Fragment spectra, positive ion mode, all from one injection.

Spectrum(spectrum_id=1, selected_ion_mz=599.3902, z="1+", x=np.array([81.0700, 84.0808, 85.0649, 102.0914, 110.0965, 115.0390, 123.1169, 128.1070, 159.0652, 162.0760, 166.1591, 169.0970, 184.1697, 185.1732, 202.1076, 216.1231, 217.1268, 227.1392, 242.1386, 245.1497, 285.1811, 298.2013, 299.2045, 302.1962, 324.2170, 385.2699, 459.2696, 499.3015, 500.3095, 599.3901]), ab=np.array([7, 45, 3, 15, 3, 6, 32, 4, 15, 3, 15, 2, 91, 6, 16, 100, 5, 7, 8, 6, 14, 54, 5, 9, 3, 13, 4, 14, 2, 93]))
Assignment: Ion formula probably C31H55N2O9+. Estimated probability 0.67. Elutes at 162 s.
Peaks: 81.0700: C6H9+ | 84.0808: C5H10N+ | 102.0914: C5H12NO+ | 115.0390: C5H7O3+ | 123.1169: C9H15+ | 128.1070: C7H14NO+ | 159.0652: C7H11O4+ | 166.1591: C11H20N+ | 184.1697: C11H22NO+ | 202.1076: C9H16NO4+ | 216.1231: C10H18NO4+ | 227.1392: C11H19N2O3+ | 242.1386: C12H20NO4+ | 245.1497: C11H21N2O4+ | 285.1811: C14H25N2O4+ | 298.2013: C16H28NO4+ | 302.1962: C15H28NO5+ | 385.2699: C20H37N2O5+ | 499.3015: C25H43N2O8+ | 599.3901: C31H55N2O9+ (precursor)

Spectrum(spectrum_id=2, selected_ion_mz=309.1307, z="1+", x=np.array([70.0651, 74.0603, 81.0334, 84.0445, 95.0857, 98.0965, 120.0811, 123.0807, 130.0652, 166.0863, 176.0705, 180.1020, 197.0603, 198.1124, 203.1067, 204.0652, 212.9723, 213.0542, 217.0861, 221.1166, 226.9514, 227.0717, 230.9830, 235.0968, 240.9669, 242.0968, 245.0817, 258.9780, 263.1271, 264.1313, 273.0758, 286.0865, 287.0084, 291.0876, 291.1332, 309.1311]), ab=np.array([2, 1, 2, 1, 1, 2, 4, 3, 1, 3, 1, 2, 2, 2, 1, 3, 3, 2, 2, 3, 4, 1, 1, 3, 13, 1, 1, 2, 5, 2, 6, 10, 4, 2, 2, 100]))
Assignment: Low-mass fragments fit 130.0652 C9H8N+, 123.0807 C8H11O+, 120.0811 C8H10N+, 98.0965 C6H12N+, 95.0857 C7H11+, 84.0445 C4H6NO+, 81.0334 C5H5O+, 74.0603 C3H8NO+, 70.0651 C4H8N+. Elutes at 163 s.

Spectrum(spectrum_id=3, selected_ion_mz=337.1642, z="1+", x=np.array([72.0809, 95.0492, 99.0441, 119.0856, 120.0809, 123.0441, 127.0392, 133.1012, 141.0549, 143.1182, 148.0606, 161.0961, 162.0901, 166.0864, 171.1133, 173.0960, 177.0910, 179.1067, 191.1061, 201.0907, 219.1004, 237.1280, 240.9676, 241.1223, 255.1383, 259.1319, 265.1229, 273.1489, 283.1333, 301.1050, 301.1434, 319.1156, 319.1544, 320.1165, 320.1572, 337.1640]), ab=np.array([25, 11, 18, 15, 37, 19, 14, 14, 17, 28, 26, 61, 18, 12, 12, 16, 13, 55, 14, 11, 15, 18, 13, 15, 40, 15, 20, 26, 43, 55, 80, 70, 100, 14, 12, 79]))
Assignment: Mass differences fit H2O to 319.1544, 2 H2O to 301.1434, 3 H2O to 283.1333, CH2O2 + H2O to 273.1489. Low-mass fragments fit 171.1133 C8H15N2O2+, 166.0864 C9H12NO2+, 148.0606 C5H10NO4+, 143.1182 C7H15N2O+, 141.0549 C7H9O3+, 133.1012 C10H13+, 127.0392 C6H7O3+, 123.0441 C7H7O2+, 120.0809 C8H10N+, 119.0856 C9H11+, 99.0441 C5H7O2+, 95.0492 C6H7O+, 72.0809 C4H10N+. Elutes at 167 s.

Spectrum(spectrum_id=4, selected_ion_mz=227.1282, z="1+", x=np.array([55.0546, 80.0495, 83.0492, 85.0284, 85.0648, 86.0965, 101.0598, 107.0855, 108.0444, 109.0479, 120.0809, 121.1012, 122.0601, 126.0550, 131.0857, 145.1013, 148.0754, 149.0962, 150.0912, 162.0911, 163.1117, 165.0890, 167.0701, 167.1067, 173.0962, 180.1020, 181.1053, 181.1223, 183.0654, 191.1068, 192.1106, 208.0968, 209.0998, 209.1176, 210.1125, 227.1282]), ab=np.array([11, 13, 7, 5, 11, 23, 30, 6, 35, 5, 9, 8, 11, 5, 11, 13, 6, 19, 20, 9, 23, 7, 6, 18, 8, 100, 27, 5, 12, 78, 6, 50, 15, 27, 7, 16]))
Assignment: Mass differences fit H2O to 209.1176, 2 H2O to 191.1068, C2H4O2 to 167.1067, CH2O2 + H2O to 163.1117. Low-mass fragments fit 167.1067 C10H15O2+, 163.1117 C11H15O+, 150.0912 C9H12NO+, 149.0962 C10H13O+, 148.0754 C9H10NO+, 121.1012 C9H13+, 120.0809 C8H10N+, 107.0855 C8H11+, 101.0598 C5H9O2+, 86.0965 C5H12N+, 85.0648 C5H9O+, 83.0492 C5H7O+, 80.0495 C5H6N+, 55.0546 C4H7+. Elutes at 168 s.

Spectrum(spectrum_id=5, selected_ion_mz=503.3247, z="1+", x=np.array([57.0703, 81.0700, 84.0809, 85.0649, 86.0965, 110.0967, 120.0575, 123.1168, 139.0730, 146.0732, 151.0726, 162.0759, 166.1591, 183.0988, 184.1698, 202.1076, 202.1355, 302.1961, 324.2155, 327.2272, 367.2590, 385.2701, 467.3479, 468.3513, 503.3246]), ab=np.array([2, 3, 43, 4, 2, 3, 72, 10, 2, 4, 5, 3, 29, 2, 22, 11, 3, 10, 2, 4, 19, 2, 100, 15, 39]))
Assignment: Mass differences fit HCl to 467.3479. Low-mass fragments fit 166.1591 C11H20N+, 123.1168 C9H15+, 84.0809 C5H10N+. Elutes at 153 s.

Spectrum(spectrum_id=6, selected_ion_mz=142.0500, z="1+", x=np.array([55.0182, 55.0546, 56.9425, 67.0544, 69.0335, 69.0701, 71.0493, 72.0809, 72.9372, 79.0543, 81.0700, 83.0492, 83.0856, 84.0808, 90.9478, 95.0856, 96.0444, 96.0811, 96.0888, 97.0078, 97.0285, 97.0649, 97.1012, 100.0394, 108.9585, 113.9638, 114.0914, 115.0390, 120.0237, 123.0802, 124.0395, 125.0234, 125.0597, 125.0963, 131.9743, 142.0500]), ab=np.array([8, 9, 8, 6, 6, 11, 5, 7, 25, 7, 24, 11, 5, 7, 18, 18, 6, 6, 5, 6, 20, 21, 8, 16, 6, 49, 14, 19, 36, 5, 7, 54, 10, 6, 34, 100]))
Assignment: Ion formula C6H8NO3+; adduct and structure open. This scan alone may not settle the call. Elutes at 149 s.

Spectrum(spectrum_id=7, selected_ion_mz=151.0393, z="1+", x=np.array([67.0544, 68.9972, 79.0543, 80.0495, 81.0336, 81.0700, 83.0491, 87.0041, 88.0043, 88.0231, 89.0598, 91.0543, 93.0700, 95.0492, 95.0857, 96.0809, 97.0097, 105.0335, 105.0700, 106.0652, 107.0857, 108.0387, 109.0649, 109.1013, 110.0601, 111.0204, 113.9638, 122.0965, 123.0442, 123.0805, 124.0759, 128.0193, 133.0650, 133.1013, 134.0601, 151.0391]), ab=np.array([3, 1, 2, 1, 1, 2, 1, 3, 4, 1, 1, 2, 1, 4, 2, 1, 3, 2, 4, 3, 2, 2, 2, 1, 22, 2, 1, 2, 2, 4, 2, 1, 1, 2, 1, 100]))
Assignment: Ion formula probably C8H7O3+. The call may need more than this one scan. Elutes at 166 s.

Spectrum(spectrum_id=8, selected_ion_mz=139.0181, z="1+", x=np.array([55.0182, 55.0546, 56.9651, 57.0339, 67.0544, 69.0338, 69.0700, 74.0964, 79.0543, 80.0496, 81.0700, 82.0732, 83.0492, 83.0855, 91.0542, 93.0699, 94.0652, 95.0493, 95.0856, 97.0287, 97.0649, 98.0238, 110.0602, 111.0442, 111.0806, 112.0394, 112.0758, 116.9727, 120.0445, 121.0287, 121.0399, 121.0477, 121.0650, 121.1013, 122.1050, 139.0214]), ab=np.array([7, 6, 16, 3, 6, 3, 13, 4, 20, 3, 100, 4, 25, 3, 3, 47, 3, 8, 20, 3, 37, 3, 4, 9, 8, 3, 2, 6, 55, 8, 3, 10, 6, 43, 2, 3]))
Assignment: Unknown. Elutes at 165 s.

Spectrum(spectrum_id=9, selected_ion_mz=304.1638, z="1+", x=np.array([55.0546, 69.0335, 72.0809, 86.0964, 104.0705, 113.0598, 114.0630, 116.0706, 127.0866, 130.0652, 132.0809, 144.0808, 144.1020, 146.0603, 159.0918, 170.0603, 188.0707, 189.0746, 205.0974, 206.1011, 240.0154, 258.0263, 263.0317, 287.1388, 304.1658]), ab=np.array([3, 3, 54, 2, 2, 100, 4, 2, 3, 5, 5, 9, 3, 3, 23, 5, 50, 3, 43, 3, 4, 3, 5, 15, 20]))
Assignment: Low-mass fragments fit 159.0918 C10H11N2+, 144.0808 C10H10N+, 132.0809 C9H10N+, 113.0598 C6H9O2+, 72.0809 C4H10N+. Ranked ion formulas (unconfirmed): C14H23N3NaO3+, score 0.10. Elutes at 155 s.

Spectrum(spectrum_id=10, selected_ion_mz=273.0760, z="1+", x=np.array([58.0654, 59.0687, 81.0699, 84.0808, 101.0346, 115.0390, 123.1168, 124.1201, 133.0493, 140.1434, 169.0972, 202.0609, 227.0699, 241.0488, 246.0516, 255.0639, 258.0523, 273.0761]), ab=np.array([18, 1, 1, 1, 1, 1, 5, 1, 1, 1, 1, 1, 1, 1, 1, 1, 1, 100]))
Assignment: Ion formula probably C15H13O5+. Elutes at 148 s.

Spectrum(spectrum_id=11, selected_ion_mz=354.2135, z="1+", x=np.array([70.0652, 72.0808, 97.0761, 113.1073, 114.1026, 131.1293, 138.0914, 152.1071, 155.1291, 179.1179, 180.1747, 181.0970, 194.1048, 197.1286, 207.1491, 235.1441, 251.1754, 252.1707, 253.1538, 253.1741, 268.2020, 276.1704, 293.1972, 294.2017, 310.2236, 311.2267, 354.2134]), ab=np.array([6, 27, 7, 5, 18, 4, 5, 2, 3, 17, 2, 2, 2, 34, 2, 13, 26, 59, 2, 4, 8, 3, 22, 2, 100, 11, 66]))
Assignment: Ion formula probably C16H28N5O4+. Estimated probability 0.54. Elutes at 149 s.
Peaks: 70.0652: C4H8N+ | 72.0808: C4H10N+ | 97.0761: C5H9N2+ | 113.1073: C6H13N2+ | 114.1026: C5H12N3+ | 131.1293: C5H15N4+ | 138.0914: C8H12NO+ | 179.1179: C10H15N2O+ | 197.1286: C10H17N2O2+ | 235.1441: C13H19N2O2+ | 251.1754: C14H23N2O2+ | 252.1707: C13H22N3O2+ | 268.2020: C14H26N3O2+ | 293.1972: C15H25N4O2+ | 310.2236: C15H28N5O2+ | 354.2134: C16H28N5O4+ (precursor)

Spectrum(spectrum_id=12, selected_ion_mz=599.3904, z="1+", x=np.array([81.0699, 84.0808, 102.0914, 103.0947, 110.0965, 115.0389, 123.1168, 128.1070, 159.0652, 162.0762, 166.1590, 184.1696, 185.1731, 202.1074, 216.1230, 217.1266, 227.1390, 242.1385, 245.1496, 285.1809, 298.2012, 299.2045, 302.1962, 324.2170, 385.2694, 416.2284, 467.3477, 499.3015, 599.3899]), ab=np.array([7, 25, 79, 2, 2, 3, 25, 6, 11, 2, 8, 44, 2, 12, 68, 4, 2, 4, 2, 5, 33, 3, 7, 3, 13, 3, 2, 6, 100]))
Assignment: Ranked ion formulas (unconfirmed): C31H55N2O9+, score 0.67. Under C31H55N2O9+: fragment formulas: 499.3015 C25H43N2O8+, 385.2694 C20H37N2O5+, 302.1962 C15H28NO5+, 298.2012 C16H28NO4+, 285.1809 C14H25N2O4+, 242.1385 C12H20NO4+, 216.1230 C10H18NO4+, 202.1074 C9H16NO4+, 184.1696 C11H22NO+, 166.1590 C11H20N+, 159.0652 C7H11O4+, 128.1070 C7H14NO+, 123.1168 C9H15+, 115.0389 C5H7O3+, 102.0914 C5H12NO+, 84.0808 C5H10N+, 81.0699 C6H9+. Elutes at 173 s.

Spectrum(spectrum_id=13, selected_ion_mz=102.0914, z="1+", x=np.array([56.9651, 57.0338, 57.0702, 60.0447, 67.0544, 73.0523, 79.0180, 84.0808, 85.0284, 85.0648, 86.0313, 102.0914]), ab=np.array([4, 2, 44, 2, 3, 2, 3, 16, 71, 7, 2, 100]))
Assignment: Ion formula C5H12NO+; adduct and structure open. Elutes at 170 s.

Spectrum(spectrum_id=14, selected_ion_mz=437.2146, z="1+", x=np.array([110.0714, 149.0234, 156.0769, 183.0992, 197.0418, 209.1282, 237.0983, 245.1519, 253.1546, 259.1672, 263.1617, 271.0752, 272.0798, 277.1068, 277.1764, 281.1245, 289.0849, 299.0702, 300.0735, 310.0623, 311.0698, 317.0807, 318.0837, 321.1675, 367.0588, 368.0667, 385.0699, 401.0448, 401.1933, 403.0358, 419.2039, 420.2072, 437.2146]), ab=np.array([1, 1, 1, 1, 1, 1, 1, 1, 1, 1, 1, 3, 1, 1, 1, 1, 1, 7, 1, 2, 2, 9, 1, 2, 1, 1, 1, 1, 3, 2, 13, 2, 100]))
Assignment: Ion C21H34NaO8+, likely [M+Na]+ of C21H34O8; structure open. Elutes at 149 s.

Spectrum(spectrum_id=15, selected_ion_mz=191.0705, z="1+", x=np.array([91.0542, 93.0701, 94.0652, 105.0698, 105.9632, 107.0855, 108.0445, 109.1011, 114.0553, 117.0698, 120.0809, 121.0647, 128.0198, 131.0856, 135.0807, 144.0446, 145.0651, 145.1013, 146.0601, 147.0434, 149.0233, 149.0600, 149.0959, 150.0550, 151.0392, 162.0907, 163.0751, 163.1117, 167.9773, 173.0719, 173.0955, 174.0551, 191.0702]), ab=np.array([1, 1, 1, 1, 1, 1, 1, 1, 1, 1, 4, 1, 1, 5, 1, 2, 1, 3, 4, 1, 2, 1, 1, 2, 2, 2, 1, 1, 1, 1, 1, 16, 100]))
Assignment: Likely calcium adduct ion: CaC5H15N2O3+. Estimated probability 0.56. Elutes at 155 s.

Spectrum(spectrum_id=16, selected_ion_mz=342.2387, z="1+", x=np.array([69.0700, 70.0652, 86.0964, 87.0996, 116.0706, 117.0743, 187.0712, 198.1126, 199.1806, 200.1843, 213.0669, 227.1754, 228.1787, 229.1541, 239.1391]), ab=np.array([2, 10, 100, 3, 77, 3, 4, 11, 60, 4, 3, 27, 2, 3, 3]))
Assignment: Tentatively Ile-Ile-Pro, CCC(C)C(N)C(=O)NC(C(=O)N1CCCC1C(=O)O)C(C)CC or a related isomer (C17H31N3O4, [M+H]+). Class: Carboxylic acids and derivatives. Estimated probability 0.52. Elutes at 155 s.
Peaks: 70.0652: C4H8N+ | 86.0964: C5H12N+ | 116.0706: C5H10NO2+ | 198.1126: C10H16NO3+ | 199.1806: C11H23N2O+ | 227.1754: C12H23N2O2+
Chance of each structure for C17H31N3O4 [M+H]+: Ile-Ile-Pro, CCC(C)C(N)C(=O)NC(C(=O)N1CCCC1C(=O)O)C(C)CC 0.25 | Ile-Leu-Pro, CCC(C)C(N)C(=O)NC(CC(C)C)C(=O)N1CCCC1C(=O)O 0.08 | Leu-Ile-Pro, CCC(C)C(NC(=O)C(N)CC(C)C)C(=O)N1CCCC1C(=O)O 0.05 | Leu-Leu-Pro, CC(C)CC(N)C(=O)NC(CC(C)C)C(=O)N1CCCC1C(=O)O 0.05 | something else 0.57

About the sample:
Sample origin: Alternaria
Acquired on: Q Exactive
Study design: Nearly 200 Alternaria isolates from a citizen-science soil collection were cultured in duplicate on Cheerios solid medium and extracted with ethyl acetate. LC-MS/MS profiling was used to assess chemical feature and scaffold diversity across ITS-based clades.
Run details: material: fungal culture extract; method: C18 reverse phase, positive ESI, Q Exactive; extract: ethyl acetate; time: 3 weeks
Data set: Chemical and Genetic Fungal Diversity
Tags: LCMS, ALTERNARIA
Repository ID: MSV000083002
